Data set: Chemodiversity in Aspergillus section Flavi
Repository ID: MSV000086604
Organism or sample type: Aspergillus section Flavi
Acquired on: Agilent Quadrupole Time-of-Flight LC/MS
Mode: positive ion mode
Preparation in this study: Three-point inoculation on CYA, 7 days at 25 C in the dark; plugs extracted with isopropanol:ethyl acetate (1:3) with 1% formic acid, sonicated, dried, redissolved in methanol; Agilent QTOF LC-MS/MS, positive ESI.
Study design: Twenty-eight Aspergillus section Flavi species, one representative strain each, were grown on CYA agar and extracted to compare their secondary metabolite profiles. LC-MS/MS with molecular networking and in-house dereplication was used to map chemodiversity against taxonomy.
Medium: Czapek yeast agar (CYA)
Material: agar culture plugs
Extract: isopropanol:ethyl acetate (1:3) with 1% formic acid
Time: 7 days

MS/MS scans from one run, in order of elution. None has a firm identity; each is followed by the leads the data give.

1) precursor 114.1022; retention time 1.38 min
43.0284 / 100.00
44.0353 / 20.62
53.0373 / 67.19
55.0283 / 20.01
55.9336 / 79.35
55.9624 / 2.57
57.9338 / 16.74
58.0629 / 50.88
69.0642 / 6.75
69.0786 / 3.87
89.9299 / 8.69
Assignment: Precursor loses C3H9N to 55.0283. Tentative composition C5H12N3+.

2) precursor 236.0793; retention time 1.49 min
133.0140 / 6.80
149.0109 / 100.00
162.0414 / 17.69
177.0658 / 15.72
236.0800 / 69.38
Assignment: Tentative composition C8H15ClN3O3+. This ion alone may not settle the call. (p = 0.57)

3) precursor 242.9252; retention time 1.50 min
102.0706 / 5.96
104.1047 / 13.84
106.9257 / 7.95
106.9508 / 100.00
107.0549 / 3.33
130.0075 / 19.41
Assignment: Reads as inorganic or metal-containing ion. This scan alone may not settle the call. (p = 0.78)

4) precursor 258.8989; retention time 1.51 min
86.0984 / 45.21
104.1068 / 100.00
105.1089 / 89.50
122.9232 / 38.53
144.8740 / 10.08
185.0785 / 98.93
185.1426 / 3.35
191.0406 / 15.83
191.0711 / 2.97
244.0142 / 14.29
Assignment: Likely salt cluster ion: C3H3O6Na2K2+. This scan alone may not settle the call. (p = 0.95)

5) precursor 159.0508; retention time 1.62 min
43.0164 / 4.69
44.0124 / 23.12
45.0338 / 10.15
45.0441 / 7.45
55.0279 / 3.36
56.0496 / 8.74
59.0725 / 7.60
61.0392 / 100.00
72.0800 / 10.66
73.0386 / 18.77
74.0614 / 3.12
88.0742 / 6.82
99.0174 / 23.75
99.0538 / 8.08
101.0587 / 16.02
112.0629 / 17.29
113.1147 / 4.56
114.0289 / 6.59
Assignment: [M+H]+ of C4H6N4O3; best candidate, uncertain: Allantoin, NC(=O)NC1N=C(O)N=C1O. Likely class: Azoles. (p = 0.70).
Chance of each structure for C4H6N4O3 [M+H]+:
  0.70 Allantoin, NC(=O)NC1N=C(O)N=C1O
  0.06 5-diazenyl-6-hydroxy-1,3-diazinane-2,4-dione, N=NC1C(=O)NC(=O)NC1O
  0.06 (5-hydroxy-2-oxo-1H-imidazol-3-yl)urea, NC(=O)Nn1cc(O)[nH]c1=O
  0.18 none of these

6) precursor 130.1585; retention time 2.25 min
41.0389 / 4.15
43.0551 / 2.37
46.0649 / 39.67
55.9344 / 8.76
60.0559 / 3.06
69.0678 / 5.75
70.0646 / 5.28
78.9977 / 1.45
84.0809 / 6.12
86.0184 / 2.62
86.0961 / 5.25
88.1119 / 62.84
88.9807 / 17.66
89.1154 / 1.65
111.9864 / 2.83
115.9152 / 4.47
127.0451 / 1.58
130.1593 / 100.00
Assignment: Precursor loses C3H6 to 88.1119. Tentative composition C8H20N+. The call may need more than this one scan. (p = 0.82)

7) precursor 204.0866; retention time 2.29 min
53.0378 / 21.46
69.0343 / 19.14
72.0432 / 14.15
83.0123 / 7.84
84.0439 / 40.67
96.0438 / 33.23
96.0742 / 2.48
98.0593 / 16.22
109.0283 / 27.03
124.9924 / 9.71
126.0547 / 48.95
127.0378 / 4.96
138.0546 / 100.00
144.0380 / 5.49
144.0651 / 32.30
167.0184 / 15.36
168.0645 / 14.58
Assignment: Precursor loses 2 H2O to 168.0645, C2H4O2 to 144.0651. [M+H-H2O]+ of C8H15NO6; probably N-acetylglucosamine, CC(=O)NC1C(O)OC(CO)C(O)C1O or a near isomer. Likely class: Organooxygen compounds. (p = 0.75).
Chance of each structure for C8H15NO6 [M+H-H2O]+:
  0.44 N-acetylglucosamine, CC(=O)NC1C(O)OC(CO)C(O)C1O
  0.05 N-Acetyl-D-Mannosamine, CC(=O)NC(C=O)C(O)C(O)C(O)CO
  0.51 none of these

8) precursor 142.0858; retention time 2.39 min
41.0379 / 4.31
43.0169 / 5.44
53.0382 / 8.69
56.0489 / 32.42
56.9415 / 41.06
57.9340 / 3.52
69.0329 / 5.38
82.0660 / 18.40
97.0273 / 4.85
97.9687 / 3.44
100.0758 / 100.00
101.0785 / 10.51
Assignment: Precursor loses C2H2O to 100.0758. The ion is C7H12NO2+. This scan alone may not settle the call. (p = 0.98).
Chance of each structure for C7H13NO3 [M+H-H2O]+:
  0.30 C2:0 N-Acyl 5-aminovaleric acid, CC(=O)NCCCCC(=O)O
  0.70 none of these

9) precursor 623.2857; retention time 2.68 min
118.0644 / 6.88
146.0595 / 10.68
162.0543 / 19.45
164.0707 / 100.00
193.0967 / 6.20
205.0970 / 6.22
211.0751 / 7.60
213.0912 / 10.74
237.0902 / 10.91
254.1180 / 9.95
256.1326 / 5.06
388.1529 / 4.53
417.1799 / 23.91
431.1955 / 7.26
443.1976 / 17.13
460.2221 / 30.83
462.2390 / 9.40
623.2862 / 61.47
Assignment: Tentative composition C36H39N4O6+. (p = 0.59)

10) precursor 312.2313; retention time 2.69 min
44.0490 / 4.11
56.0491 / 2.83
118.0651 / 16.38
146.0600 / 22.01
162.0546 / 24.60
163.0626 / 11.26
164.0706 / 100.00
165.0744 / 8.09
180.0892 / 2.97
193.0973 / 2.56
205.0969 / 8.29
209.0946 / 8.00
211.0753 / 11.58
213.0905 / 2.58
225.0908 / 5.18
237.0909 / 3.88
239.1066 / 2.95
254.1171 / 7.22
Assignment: Tentative composition C21H30NO+. This scan alone may not settle the call. Some main peaks are unassigned, so the spectrum may be mixed.

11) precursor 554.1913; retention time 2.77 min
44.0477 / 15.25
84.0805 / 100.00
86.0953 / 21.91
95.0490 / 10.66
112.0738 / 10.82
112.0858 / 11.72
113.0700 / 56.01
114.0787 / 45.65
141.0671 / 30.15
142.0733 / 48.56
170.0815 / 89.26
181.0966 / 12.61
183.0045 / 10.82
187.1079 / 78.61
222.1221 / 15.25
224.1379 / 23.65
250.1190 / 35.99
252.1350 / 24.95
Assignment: Low-mass fragments fit 170.0815 C8H12NO3+, 113.0700 C5H9N2O+, 84.0805 C5H10N+.

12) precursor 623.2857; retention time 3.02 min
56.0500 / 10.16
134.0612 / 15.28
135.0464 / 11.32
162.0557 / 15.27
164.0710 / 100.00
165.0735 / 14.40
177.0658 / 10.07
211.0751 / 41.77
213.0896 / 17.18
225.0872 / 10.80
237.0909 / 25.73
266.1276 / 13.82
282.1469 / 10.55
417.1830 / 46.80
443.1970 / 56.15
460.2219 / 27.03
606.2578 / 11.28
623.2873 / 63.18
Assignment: Precursor loses NH3 to 606.2578. Main product ions: 443.1970 C27H27N2O4+, 417.1830 C30H25O2+, 211.0751 C14H11O2+, 164.0710 C9H10NO2+. Tentative composition C36H39N4O6+. (p = 0.59)

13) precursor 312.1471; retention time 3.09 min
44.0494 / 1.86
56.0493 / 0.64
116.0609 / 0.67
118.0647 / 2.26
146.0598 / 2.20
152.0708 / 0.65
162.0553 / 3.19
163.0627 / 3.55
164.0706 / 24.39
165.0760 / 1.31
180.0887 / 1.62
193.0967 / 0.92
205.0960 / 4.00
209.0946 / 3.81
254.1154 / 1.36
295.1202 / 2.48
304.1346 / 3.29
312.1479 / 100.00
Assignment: Precursor loses NH3 to 295.1202. Low-mass fragments fit 118.0647 C8H8N+, 44.0494 C2H6N+. Candidate ion formulas, none certain: C15H23ClN3O2+ 0.39.

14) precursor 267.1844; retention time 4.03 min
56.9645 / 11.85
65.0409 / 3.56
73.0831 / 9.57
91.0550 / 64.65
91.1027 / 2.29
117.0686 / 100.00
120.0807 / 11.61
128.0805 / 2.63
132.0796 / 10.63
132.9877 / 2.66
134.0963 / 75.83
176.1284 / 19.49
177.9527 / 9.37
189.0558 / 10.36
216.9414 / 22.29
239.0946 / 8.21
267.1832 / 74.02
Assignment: Possibly a dimer of the ion at 134.0963. Low-mass fragments fit 134.0963 C9H12N+, 120.0807 C8H10N+.

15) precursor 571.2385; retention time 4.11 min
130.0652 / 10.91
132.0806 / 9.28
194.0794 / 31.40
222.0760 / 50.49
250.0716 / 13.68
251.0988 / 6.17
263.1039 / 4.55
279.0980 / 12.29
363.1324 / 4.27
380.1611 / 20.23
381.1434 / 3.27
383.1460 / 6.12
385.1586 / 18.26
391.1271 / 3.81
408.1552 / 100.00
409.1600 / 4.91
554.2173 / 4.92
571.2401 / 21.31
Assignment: [M+H]+ of C28H34N4O9; a weak lead is TMC-2A, COc1c(O)cc2c(c1O)CN(C(=O)C(N)Cc1c[nH]c3ccccc13)C(C(=O)NC(CC(CO)CO)C(=O)O)C2 or something close to it. Likely class: Carboxylic acids and derivatives. (p = 0.64).
Chance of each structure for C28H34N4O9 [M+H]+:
  0.64 TMC-2A, COc1c(O)cc2c(c1O)CN(C(=O)C(N)Cc1c[nH]c3ccccc13)C(C(=O)NC(CC(CO)CO)C(=O)O)C2
  0.36 none of these

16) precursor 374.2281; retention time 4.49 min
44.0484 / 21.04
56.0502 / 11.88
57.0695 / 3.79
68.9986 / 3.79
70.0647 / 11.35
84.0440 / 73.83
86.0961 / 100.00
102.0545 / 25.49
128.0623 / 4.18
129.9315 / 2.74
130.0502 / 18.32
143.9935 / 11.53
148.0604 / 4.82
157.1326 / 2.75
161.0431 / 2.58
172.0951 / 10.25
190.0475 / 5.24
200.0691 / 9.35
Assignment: Tentative composition C17H32N3O6+. (p = 0.79).
Chance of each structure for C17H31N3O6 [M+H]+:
  0.13 Leu-Leu-Glu, CC(C)CC(N)C(=O)NC(CC(C)C)C(=O)NC(CCC(=O)O)C(=O)O
  0.08 Leu-Glu-Ile, CCC(C)C(NC(=O)C(CCC(=O)O)NC(=O)C(N)CC(C)C)C(=O)O
  0.06 Ile-Glu-Ile, CCC(C)C(N)C(=O)NC(CCC(=O)O)C(=O)NC(C(=O)O)C(C)CC
  0.06 Leu-Glu-Leu, CC(C)CC(N)C(=O)NC(CCC(=O)O)C(=O)NC(CC(C)C)C(=O)O
  0.67 none of these

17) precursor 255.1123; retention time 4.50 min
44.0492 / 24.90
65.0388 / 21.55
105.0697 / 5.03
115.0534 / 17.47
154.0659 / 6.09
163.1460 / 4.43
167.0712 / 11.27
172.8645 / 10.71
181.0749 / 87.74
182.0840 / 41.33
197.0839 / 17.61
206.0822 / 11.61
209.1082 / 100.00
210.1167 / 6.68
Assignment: Ion C15H15N2O2+, likely [M+H]+ of C15H14N2O2; structure open. (p = 0.94).
Chance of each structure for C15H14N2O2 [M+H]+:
  0.13 O=C(O)CCCc1nccc2c1[nH]c1ccccc12 (in silico)
  0.04 Oxopropaline G, Cc1cnc(C(=O)CCO)c2[nH]c3ccccc3c12
  0.83 none of these

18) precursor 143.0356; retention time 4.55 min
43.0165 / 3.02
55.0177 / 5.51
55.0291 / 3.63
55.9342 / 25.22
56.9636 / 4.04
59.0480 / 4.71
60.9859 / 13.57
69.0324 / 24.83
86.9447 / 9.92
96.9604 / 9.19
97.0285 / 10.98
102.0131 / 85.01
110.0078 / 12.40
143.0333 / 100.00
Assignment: Low-mass fragments fit 97.0285 C5H5O2+, 55.0177 C3H3O+.

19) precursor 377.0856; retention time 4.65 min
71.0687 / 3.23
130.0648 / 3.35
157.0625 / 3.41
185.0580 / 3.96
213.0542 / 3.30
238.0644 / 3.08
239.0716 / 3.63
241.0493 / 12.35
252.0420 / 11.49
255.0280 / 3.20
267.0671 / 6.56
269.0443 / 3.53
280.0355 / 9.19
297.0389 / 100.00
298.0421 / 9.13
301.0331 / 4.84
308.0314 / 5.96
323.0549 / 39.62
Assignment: Precursor loses 3 H2O to 323.0549. Ion C18H17O9+, likely [M+H]+ of C18H16O9; structure open. This scan alone may not settle the call. (p = 0.93).
Chance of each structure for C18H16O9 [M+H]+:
  0.13 O=C1c2cc(O)cc(O)c2C(=O)c2c1cc(O)c(C(CO)C(O)CO)c2O (in silico)
  0.87 none of these

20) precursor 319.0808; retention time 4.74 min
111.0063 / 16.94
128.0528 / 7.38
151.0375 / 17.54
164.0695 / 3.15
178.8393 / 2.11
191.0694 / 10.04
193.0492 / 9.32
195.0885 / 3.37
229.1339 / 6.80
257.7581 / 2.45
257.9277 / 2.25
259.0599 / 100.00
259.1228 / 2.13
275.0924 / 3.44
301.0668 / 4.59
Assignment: Precursor loses C2H4O2 to 259.0599. Ion C16H15O7+, likely [M+H]+ of C16H14O7; structure open. This scan alone may not settle the call. (p = 0.88).
Chance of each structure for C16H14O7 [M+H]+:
  0.36 SEK-4b, Cc1cc(O)cc2c1C(=O)CC(O)(Cc1cc(O)cc(=O)o1)O2
  0.05 Cc1cc(O)cc2oc(CC(=O)CC(=O)CC(=O)O)cc(=O)c12
  0.03 CC1(O)CC(=O)c2c(Cc3cc(O)cc(=O)o3)cc(O)cc2O1
  0.56 none of these

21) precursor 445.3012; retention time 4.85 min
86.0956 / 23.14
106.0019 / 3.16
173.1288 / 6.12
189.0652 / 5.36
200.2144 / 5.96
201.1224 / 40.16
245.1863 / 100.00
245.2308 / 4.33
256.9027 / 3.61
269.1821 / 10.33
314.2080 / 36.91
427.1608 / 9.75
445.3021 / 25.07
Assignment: Tentative composition C21H41N4O6+. (p = 0.61)

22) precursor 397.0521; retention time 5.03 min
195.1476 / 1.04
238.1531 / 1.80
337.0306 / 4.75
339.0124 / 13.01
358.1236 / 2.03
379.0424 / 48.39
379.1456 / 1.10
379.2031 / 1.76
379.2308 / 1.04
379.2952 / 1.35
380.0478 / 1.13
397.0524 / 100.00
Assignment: Precursor loses H2O to 379.0424. Ion C18H14NaO9+, likely [M+Na]+ of C18H14O9; structure open. (p = 0.84)

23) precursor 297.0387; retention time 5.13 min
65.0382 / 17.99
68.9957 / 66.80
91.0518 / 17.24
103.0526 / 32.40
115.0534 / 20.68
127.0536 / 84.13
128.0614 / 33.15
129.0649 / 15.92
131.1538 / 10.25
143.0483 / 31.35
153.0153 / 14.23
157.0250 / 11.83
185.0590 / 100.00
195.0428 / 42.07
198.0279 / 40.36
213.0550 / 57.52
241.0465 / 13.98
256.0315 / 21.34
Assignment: Peaks explained: 213.0550 C13H9O3+, 195.0428 C13H7O2+. The ion is C16H9O6+.

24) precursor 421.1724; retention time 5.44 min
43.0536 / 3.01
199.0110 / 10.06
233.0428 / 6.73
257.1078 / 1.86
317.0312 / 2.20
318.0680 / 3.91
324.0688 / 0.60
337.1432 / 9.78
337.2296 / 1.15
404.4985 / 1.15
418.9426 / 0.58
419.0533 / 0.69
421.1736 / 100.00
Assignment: Tentative composition C22H26N2NaO5+. (p = 0.61)

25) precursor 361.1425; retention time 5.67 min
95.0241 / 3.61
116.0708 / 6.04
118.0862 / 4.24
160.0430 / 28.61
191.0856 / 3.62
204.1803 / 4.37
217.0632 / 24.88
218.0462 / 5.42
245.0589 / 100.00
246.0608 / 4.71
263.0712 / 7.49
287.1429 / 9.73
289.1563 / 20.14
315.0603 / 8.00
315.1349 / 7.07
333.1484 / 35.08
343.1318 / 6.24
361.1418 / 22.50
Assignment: Precursor loses CO to 333.1484. Low-mass fragments fit 116.0708 C5H10NO2+. Candidate ion formulas, none certain: C15H25N2O6S+ 0.59. Top candidate: [M+H]+ of C15H24N2O6S.
